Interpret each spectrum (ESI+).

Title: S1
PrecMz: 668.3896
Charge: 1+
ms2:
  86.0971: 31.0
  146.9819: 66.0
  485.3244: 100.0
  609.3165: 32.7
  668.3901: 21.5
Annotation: Ion formula probably C33H60NNaO9P+. RT = 6.8 min.
Peaks: 86.0971 C5H12N+ | 146.9819 C2H5NaO4P+ | 668.3901 C33H60NNaO9P+ (precursor)

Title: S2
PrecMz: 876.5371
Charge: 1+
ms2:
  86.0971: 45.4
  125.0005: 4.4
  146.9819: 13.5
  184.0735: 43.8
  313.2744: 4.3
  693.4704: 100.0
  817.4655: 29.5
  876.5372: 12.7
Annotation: Likely the lipid PC 38:6;O3 (C46H80NO11P, [M+Na]+). Estimated probability 0.75. RT = 6.8 min.
Peaks: 86.0971 C5H12N+ | 146.9819 C2H5NaO4P+ | 313.2744 C19H37O3+ | 817.4655 C43H71NaO11P+ (loss of C3H9N) | 876.5372 C46H80NNaO11P+ (precursor)

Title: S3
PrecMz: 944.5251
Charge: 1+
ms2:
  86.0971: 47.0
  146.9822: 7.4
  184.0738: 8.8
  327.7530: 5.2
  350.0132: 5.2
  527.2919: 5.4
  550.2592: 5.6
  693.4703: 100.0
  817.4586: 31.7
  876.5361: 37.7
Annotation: Small ions: 86.0971 C5H12N+. RT = 6.8 min

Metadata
Sample origin: Stachytarpheta cayennensis
MS platform: Q Exactive
Run details: latitude and longitude as deposited: 21.64 N, 158.07 W; method: C18 reverse phase, positive mode, Q Exactive; material: plant; extract: methanol-water (4:1)
Dataset: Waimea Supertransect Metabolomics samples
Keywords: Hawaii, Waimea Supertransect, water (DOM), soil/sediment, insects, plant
